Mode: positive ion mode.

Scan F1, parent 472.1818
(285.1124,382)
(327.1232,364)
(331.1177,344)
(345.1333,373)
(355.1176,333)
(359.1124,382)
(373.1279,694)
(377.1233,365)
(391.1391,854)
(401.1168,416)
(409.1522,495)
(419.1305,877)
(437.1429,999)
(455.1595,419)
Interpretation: Ion C21H30NO11+, likely [M+NH4]+ of C21H26O11; structure open. RT = 4.1 min

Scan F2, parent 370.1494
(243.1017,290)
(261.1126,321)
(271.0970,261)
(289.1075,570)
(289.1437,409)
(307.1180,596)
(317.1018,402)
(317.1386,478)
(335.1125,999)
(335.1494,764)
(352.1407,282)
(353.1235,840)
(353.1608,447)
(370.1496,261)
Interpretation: Composition C17H24NO8+; not identified further. RT = 4.1 min.
Assigned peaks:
243.1017: C15H15O3+
261.1126: C15H17O4+
271.0970: C16H15O4+ (loss of CH9NO4)
289.1075: C16H17O5+ (loss of CH7NO3)
307.1180: C16H19O6+ (loss of CH5NO2)
352.1407: C17H22NO7+ (loss of H2O)
353.1235: C17H21O8+ (loss of NH3)
370.1496: C17H24NO8+ precursor

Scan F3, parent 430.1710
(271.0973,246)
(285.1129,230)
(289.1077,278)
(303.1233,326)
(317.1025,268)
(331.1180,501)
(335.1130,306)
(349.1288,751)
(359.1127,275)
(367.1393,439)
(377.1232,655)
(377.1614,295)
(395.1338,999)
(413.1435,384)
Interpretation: Ion C19H28NO10+, likely [M+NH4]+ of C19H24O10; structure open. RT = 4.1 min.
Assigned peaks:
271.0973: C16H15O4+
285.1129: C17H17O4+
289.1077: C16H17O5+
303.1233: C17H19O5+
317.1025: C17H17O6+
331.1180: C18H19O6+ (loss of CH9NO4)
335.1130: C17H19O7+ (loss of C2H9NO3)
349.1288: C18H21O7+ (loss of CH7NO3)
367.1393: C18H23O8+ (loss of CH5NO2)

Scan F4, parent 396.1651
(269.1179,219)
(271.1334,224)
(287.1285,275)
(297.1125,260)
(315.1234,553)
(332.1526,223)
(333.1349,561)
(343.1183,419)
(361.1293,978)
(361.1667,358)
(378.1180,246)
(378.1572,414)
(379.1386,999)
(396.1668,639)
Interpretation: Composition C19H26NO8+; not identified further. RT = 4.1 min.
Assigned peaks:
269.1179: C17H17O3+
271.1334: C17H19O3+
287.1285: C17H19O4+
297.1125: C18H17O4+ (loss of CH9NO4)
315.1234: C18H19O5+ (loss of CH7NO3)
333.1349: C18H21O6+ (loss of CH5NO2)
343.1183: C19H19O6+ (loss of 2 H2O + NH3)
361.1293: C19H21O7+ (loss of H2O + NH3)
378.1572: C19H24NO7+ (loss of H2O)
396.1668: C19H26NO8+ precursor

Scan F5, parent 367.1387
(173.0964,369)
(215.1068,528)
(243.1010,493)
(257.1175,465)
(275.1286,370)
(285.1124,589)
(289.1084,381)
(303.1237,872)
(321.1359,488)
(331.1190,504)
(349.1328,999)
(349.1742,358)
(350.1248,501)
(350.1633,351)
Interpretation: Precursor loses 2 H2O to 331.1190, CH2O2 + H2O to 303.1237. Formula: undetermined. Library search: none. RT = 4.2 min

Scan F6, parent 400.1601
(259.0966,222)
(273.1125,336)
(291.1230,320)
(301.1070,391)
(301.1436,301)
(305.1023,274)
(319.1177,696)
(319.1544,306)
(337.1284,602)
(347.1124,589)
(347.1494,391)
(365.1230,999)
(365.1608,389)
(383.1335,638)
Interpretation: Ion C18H26NO9+, likely [M+NH4]+ of C18H22O9; structure open. RT = 4.2 min

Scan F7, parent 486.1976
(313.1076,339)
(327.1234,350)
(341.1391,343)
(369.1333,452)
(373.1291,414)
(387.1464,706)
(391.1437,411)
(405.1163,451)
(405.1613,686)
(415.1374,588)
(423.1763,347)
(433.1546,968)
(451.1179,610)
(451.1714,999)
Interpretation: Composition C22H32NO11+; not identified further. RT = 4.2 min

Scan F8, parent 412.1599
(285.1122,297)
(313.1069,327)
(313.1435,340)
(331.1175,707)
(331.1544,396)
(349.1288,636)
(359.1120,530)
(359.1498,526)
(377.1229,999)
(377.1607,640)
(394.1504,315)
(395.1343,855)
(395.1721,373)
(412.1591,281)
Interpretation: Composition C19H26NO9+; not identified further. RT = 4.2 min

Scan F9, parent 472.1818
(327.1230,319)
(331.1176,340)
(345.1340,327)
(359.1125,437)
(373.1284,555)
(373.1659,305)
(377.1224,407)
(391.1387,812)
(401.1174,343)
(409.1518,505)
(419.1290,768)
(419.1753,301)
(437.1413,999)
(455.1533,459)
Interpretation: Composition C21H30NO11+; not identified further. RT = 4.2 min

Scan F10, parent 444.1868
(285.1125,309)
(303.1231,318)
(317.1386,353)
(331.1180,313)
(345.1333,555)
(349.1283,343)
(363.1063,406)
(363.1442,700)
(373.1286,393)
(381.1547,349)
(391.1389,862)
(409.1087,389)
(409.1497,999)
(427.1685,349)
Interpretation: Ion C20H30NO10+, likely [M+NH4]+ of C20H26O10; structure open. RT = 4.2 min

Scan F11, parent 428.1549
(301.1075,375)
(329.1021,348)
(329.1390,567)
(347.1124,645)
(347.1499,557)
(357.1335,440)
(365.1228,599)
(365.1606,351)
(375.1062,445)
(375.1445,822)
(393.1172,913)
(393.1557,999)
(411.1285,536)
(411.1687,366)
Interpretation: Ion C19H26NO10+, likely [M+NH4]+ of C19H22O10; structure open. RT = 4.2 min

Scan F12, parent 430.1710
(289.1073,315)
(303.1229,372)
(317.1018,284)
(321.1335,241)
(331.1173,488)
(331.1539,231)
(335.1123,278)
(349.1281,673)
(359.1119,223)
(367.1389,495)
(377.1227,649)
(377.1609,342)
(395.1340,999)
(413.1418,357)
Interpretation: Ion C19H28NO10+, likely [M+NH4]+ of C19H24O10; structure open. RT = 4.2 min

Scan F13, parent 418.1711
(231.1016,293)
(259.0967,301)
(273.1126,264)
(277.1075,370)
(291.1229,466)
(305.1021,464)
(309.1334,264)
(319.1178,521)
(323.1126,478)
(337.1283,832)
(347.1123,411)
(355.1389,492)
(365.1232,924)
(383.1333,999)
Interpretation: Ion C18H28NO10+, likely [M+NH4]+ of C18H24O10; structure open. RT = 4.3 min

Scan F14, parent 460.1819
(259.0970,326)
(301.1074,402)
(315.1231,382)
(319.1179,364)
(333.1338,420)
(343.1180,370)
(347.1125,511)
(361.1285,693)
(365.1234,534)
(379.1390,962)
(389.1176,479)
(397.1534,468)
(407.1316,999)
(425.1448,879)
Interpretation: Composition C20H30NO11+; not identified further. RT = 4.3 min.
Assigned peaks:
301.1074: C17H17O5+
315.1231: C18H19O5+
319.1179: C17H19O6+
333.1338: C18H21O6+
343.1180: C19H19O6+
361.1285: C19H21O7+ (loss of CH9NO4)
365.1234: C18H21O8+ (loss of C2H9NO3)
379.1390: C19H23O8+ (loss of CH7NO3)
425.1448: C20H25O10+ (loss of H2O + NH3)

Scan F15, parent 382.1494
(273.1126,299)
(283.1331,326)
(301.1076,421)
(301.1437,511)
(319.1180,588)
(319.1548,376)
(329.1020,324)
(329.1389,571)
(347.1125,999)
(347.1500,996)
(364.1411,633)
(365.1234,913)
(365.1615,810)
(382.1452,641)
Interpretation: Precursor loses NH3 to 365.1234, H2O to 364.1411, H2O + NH3 to 347.1125. Formula: undetermined. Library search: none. RT = 4.3 min

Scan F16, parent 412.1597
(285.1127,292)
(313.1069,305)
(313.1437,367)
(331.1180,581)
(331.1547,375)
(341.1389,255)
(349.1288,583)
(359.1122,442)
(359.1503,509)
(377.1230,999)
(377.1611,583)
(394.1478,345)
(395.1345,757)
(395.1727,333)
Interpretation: Ion C19H26NO9+, likely [M+NH4]+ of C19H22O9; structure open. RT = 4.3 min.
Assigned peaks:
285.1127: C17H17O4+
331.1180: C18H19O6+ (loss of CH7NO3)
349.1288: C18H21O7+ (loss of CH5NO2)
395.1345: C19H23O9+ (loss of NH3)

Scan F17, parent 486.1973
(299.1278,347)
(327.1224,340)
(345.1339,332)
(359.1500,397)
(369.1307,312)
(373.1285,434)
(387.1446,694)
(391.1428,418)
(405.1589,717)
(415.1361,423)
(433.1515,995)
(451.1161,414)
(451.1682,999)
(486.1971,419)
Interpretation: Ion C22H32NO11+, likely [M+NH4]+ of C22H28O11; structure open. RT = 4.3 min

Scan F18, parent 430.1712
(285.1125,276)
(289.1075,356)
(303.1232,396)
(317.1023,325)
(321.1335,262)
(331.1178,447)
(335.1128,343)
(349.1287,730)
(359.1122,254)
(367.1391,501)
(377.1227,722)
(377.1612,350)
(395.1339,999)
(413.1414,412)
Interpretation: Ion C19H28NO10+, likely [M+NH4]+ of C19H24O10; structure open. RT = 4.3 min.
Assigned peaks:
285.1125: C17H17O4+
289.1075: C16H17O5+
303.1232: C17H19O5+
317.1023: C17H17O6+
321.1335: C17H21O6+
331.1178: C18H19O6+ (loss of CH9NO4)
335.1128: C17H19O7+ (loss of C2H9NO3)
349.1287: C18H21O7+ (loss of CH7NO3)
367.1391: C18H23O8+ (loss of CH5NO2)

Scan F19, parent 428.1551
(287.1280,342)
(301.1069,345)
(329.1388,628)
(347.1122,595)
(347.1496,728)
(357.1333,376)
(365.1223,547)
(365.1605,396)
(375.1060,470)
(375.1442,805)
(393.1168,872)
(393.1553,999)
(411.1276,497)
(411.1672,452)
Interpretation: Ion C19H26NO10+, likely [M+NH4]+ of C19H22O10; structure open. RT = 4.3 min

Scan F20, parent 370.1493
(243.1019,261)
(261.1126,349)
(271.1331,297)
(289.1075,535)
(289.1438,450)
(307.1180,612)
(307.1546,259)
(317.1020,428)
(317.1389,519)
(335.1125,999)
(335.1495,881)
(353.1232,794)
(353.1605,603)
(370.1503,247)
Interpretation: Composition C17H24NO8+; not identified further. RT = 4.4 min

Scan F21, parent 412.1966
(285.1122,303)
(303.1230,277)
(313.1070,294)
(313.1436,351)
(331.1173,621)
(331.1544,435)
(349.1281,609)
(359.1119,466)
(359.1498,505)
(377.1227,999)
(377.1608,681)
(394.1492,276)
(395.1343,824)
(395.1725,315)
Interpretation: Ion C20H30NO8+, likely [M+NH4]+ of C20H26O8; structure open. RT = 4.4 min

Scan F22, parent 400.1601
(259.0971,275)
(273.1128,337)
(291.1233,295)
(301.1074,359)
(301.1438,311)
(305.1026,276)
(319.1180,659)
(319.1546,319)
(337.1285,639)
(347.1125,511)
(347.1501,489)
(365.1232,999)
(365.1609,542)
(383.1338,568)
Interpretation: Ion C18H26NO9+, likely [M+NH4]+ of C18H22O9; structure open. RT = 4.4 min.
Assigned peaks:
259.0971: C15H15O4+
273.1128: C16H17O4+
291.1233: C16H19O5+
301.1074: C17H17O5+ (loss of CH9NO4)
305.1026: C16H17O6+ (loss of C2H9NO3)
319.1180: C17H19O6+ (loss of CH7NO3)
337.1285: C17H21O7+ (loss of CH5NO2)

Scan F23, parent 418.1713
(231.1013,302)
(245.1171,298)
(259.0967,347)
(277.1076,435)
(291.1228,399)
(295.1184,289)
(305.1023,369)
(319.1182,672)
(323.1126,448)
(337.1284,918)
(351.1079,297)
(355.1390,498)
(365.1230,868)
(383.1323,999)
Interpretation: Ion C18H28NO10+, likely [M+NH4]+ of C18H24O10; structure open. RT = 4.4 min

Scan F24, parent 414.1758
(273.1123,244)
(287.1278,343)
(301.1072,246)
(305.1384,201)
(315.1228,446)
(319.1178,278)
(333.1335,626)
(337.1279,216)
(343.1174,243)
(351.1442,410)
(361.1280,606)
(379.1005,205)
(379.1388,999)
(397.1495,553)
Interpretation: Ion C19H28NO9+, likely [M+NH4]+ of C19H24O9; structure open. RT = 4.4 min

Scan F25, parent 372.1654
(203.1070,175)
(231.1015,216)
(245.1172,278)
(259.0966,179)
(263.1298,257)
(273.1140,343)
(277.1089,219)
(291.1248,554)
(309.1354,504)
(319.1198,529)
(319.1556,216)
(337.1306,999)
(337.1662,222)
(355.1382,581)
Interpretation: Ion C17H26NO8+, likely [M+NH4]+ of C17H22O8; structure open. RT = 4.4 min.
Assigned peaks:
203.1070: C13H15O2+
231.1015: C14H15O3+
245.1172: C15H17O3+
259.0966: C15H15O4+
263.1298: C15H19O4+
273.1140: C16H17O4+ (loss of CH9NO4)
277.1089: C15H17O5+ (loss of C2H9NO3)
291.1248: C16H19O5+ (loss of CH7NO3)
309.1354: C16H21O6+ (loss of CH5NO2)
319.1198: C17H19O6+ (loss of 2 H2O + NH3)

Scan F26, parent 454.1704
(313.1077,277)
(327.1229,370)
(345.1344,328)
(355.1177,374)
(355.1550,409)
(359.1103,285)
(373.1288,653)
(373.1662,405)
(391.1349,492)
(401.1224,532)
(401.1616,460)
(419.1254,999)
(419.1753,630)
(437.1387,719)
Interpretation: Best ion formula, uncertain: C21H28NO10+. This ion alone may not settle the call. RT = 4.4 min

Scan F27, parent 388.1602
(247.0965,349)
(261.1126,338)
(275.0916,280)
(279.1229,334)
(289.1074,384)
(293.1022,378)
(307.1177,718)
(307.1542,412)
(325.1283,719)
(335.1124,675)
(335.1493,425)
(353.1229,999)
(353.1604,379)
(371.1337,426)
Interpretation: Ion C17H26NO9+, likely [M+NH4]+ of C17H22O9; structure open. RT = 4.4 min

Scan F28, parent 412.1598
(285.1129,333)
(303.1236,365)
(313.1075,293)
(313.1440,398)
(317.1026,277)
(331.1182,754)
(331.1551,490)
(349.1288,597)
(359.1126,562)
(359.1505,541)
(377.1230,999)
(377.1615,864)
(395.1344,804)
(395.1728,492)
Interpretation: Ion C19H26NO9+, likely [M+NH4]+ of C19H22O9; structure open. RT = 4.4 min.
Assigned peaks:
285.1129: C17H17O4+
303.1236: C17H19O5+
313.1075: C18H17O5+ (loss of CH9NO4)
317.1026: C17H17O6+ (loss of C2H9NO3)
331.1182: C18H19O6+ (loss of CH7NO3)
349.1288: C18H21O7+ (loss of CH5NO2)
395.1344: C19H23O9+ (loss of NH3)

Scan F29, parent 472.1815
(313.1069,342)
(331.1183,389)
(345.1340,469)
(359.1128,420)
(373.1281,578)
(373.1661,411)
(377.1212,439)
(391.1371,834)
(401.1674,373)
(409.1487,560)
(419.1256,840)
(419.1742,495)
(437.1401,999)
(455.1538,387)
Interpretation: Composition C21H30NO11+; not identified further. This scan alone may not settle the call. RT = 4.4 min

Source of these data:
Source given for the study: environmental samples
MS platform: Q Exactive
Preparation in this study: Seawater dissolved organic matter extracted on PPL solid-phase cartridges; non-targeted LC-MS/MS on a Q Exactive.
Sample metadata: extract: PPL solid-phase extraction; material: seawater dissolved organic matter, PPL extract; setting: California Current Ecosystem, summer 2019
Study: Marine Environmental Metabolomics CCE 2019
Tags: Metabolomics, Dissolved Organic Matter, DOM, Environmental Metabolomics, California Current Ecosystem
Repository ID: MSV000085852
